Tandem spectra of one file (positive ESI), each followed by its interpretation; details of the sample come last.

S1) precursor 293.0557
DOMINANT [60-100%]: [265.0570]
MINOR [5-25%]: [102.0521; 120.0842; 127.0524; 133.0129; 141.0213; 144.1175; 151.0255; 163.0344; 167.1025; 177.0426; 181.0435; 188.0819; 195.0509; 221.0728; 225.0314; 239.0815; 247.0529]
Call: Best ion formula, uncertain: C16H9N2O4+. A better scan would help confirm this. tR 71 s.

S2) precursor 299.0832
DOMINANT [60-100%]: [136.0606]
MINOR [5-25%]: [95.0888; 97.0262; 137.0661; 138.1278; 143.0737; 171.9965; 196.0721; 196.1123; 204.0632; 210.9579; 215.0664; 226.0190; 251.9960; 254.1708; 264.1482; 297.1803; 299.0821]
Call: Unassigned. tR 88 s.

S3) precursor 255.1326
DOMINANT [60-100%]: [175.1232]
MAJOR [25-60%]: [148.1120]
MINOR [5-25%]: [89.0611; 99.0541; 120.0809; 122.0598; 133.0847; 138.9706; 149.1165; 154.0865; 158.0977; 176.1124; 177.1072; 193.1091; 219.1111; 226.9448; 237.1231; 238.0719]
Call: [M+H]+ of C12H18N2O4; a weak lead is pyrraline, NC(CCCCn1c(C=O)ccc1CO)C(=O)O or something close to it. tR 90 s.
Annotated peaks: m/z 99.0541 C4H7N2O+; m/z 120.0809 C8H10N+; m/z 122.0598 C7H8NO+; m/z 133.0847 C6H13O3+; m/z 148.1120 C10H14N+; m/z 154.0865 C8H12NO2+; m/z 175.1232 C11H15N2+ loss of CH4O4; m/z 237.1231 C12H17N2O3+ loss of H2O
Chance of each structure for C12H18N2O4 [M+H]+: 45% pyrraline, NC(CCCCn1c(C=O)ccc1CO)C(=O)O; 3% NCCCCC(C(=O)O)n1c(C=O)ccc1CO (in silico); 52% other

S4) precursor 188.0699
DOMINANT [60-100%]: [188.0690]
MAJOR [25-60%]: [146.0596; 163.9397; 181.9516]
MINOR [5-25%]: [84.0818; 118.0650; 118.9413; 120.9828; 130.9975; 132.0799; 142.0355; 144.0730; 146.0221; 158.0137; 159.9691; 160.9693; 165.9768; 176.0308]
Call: Best ion formula, uncertain: C11H10NO2+. tR 93 s.

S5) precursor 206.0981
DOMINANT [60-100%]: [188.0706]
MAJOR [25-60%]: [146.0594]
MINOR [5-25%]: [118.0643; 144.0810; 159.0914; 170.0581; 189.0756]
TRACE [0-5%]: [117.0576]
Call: By mass alone: 144.0810 C10H10N+, 118.0643 C8H8N+. tR 94 s.

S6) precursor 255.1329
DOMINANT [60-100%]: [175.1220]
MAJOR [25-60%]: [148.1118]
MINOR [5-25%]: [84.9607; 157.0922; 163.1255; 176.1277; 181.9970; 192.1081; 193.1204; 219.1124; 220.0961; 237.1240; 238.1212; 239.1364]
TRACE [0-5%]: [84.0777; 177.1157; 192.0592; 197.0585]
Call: [M+H]+ of C12H18N2O4; a weak lead is pyrraline, NC(CCCCn1c(C=O)ccc1CO)C(=O)O or something close to it. Likely class: Carboxylic acids and derivatives. tR 94 s.
Annotated peaks: m/z 148.1118 C10H14N+; m/z 175.1220 C11H15N2+ loss of CH4O4; m/z 219.1124 C12H15N2O2+ loss of 2 H2O; m/z 220.0961 C12H14NO3+ loss of H2O + NH3; m/z 237.1240 C12H17N2O3+ loss of H2O
Chance of each structure for C12H18N2O4 [M+H]+: 46% pyrraline, NC(CCCCn1c(C=O)ccc1CO)C(=O)O; 3% NCCCCC(C(=O)O)n1c(C=O)ccc1CO (in silico); 51% other

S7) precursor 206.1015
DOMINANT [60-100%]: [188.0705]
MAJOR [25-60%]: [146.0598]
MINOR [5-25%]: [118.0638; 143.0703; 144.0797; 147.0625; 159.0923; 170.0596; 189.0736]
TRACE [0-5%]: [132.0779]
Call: [M+H]+ of C11H12N2O2; best candidate, uncertain: Tryptophan, NC(Cc1c[nH]c2ccccc12)C(=O)O. The selected precursor is its M+1 isotope peak. tR 96 s.

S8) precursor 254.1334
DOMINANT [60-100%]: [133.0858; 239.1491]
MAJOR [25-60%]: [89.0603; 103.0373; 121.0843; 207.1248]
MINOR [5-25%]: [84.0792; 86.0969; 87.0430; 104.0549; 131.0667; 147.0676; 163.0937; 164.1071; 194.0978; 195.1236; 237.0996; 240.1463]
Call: By mass alone: 164.1071 C10H14NO+, 89.0603 C4H9O2+, 87.0430 C4H7O2+, 86.0969 C5H12N+. Possible markers: 89.0603 (polyethylene glycol unit). tR 115 s.

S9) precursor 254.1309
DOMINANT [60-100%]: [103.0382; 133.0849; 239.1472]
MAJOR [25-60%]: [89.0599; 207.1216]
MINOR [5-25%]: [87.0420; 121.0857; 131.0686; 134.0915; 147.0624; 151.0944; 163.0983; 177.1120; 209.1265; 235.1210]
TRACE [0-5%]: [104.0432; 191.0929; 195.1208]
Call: Unassigned. tR 116 s.

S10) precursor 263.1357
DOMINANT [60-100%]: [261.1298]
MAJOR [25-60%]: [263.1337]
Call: Best ion formula, uncertain: C12H20N2NaO3+. Another ion of the same compound would help confirm this. tR 116 s.

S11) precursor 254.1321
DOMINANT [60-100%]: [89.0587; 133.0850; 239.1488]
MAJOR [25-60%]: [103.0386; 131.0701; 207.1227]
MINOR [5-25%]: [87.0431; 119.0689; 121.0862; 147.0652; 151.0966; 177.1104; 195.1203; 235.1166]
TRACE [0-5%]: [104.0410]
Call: By mass alone: 89.0587 C4H9O2+, 87.0431 C4H7O2+. Possible markers: 89.0587 (polyethylene glycol unit). tR 117 s.

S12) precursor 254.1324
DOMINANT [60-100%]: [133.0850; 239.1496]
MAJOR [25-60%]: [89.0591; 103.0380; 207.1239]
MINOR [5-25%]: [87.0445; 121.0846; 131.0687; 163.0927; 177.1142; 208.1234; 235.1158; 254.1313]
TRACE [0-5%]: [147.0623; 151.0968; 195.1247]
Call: By mass alone: 103.0380 C4H7O3+, 89.0591 C4H9O2+. Possible markers: 89.0591 (polyethylene glycol unit). tR 118 s.

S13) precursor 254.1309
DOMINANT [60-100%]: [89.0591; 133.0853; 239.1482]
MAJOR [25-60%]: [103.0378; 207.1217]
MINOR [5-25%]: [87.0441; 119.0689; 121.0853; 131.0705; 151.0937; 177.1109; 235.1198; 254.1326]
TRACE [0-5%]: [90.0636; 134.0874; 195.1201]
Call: No confident match or formula. tR 119 s.

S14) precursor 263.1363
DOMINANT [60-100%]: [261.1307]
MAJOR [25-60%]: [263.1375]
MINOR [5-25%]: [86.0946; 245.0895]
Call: Best ion formula, uncertain: C12H20N2NaO3+. Another ion of the same compound would help confirm this. tR 121 s.

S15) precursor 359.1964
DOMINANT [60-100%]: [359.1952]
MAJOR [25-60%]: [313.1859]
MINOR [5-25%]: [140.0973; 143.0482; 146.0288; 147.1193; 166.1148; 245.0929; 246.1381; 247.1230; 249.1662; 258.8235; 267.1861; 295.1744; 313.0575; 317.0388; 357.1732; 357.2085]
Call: Best ion formula, uncertain: C20H27N2O4+. tR 122 s.

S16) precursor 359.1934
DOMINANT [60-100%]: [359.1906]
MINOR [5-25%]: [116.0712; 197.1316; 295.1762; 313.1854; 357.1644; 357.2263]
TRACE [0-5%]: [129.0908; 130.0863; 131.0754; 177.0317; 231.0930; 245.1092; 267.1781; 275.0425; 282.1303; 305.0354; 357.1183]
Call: Mass differences fit CH2O2 + H2O to 295.1762. By mass alone: 130.0863 C6H12NO2+, 129.0908 C7H13O2+. tR 123 s.

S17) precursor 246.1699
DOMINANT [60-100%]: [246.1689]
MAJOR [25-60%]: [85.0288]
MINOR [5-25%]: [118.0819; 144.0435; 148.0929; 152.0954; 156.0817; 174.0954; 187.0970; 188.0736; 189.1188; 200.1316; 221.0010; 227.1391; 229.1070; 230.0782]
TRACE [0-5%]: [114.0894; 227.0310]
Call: Best ion formula, uncertain: C12H24NO4+. tR 126 s.

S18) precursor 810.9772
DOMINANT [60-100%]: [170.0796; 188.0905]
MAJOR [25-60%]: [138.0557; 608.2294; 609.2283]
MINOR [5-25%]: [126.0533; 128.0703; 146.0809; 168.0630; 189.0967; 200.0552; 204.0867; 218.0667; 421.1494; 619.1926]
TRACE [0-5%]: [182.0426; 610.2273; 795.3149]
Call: By mass alone: 146.0809 C6H12NO3+, 128.0703 C6H10NO2+. tR 130 s.

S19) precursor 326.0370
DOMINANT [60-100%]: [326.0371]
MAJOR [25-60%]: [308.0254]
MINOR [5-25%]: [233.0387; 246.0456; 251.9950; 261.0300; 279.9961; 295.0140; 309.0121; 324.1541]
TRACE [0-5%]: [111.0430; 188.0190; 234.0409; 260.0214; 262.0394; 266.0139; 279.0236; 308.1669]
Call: Best ion formula, uncertain: C11H12N5O3S2+. A better scan would help confirm this. tR 131 s.

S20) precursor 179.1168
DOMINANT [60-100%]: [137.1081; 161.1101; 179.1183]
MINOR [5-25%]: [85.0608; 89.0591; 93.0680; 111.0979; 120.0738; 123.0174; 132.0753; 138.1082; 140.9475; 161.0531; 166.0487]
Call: Best ion formula, uncertain: C10H15N2O+. A better scan would help confirm this. tR 134 s.

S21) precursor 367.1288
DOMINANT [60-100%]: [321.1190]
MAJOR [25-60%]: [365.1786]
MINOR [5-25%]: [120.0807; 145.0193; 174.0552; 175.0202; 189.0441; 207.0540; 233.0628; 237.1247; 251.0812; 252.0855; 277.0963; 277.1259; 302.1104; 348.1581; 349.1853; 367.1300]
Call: Best ion formula, uncertain: C20H19N2O5+. A better scan would help confirm this. tR 135 s.

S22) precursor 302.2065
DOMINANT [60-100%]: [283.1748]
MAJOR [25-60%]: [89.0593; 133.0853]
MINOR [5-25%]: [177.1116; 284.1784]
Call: Likely magnesium adduct ion: MgC16H31O2Na+. tR 135 s.

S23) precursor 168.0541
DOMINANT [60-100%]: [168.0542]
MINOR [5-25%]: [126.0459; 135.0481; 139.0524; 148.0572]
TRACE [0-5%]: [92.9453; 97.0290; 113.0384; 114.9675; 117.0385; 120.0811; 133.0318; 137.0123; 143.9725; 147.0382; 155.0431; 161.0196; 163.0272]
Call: Mass differences fit CH5N to 137.0123. By mass alone: 113.0384 C9H5+. tR 136 s.

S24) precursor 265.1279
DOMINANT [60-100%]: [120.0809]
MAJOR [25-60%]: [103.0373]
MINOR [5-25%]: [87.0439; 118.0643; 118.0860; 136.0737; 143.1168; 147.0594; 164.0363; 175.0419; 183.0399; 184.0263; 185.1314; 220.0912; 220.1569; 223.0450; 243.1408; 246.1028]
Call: By mass alone: 120.0809 C8H10N+, 118.0860 C5H12NO2+, 118.0643 C8H8N+, 87.0439 C4H7O2+. Possible markers: 120.0809 (phenylalanine immonium). tR 137 s.

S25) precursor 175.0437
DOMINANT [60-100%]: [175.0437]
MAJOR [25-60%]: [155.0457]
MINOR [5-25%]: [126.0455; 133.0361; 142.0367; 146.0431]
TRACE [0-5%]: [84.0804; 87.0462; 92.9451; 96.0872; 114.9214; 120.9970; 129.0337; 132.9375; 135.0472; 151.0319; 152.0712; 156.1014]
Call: Not annotated. tR 139 s.

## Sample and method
Species: Homo sapiens
Acquired on: maXis
Study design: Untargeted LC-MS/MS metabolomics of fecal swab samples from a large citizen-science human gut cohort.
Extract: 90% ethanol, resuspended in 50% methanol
Clinical group: unhealthy (not otherwise specified)
Material: feces
Project: AmericanGut3K dataset
